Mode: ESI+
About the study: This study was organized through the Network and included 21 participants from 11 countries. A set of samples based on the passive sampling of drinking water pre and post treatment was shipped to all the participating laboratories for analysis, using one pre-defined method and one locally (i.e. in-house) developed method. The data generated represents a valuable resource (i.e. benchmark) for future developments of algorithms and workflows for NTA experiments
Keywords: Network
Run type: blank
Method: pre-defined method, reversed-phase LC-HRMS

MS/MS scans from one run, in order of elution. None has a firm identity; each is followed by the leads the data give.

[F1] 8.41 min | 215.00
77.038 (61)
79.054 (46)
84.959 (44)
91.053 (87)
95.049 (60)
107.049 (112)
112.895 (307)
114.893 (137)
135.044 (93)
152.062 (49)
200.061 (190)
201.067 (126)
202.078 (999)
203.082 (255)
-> Fragments with one fitting formula: 107.049 C7H7O+, 95.049 C6H7O+. No formula scored well. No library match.

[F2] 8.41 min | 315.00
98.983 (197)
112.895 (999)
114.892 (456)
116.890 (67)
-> Reads as inorganic or metal-containing ion.

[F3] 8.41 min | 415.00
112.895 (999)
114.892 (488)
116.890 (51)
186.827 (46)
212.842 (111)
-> Reads as inorganic or metal-containing ion.

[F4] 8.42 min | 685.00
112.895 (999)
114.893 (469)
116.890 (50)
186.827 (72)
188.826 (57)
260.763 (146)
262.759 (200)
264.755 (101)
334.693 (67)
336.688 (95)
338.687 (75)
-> Reads as inorganic or metal-containing ion.

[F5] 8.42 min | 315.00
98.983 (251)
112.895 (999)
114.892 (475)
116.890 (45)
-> Reads as inorganic or metal-containing ion.

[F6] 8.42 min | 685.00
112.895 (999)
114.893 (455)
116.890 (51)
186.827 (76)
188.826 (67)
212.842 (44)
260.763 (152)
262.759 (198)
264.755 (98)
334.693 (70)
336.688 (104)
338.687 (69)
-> Reads as inorganic or metal-containing ion.

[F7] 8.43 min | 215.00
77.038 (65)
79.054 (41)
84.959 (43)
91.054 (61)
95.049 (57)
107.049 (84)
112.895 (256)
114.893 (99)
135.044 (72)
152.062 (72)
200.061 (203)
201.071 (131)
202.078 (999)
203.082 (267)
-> Fragments with one fitting formula: 107.049 C7H7O+, 95.049 C6H7O+, 91.054 C7H7+. No formula scored well. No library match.

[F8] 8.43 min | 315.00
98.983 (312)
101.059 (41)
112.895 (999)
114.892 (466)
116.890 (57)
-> Reads as inorganic or metal-containing ion.
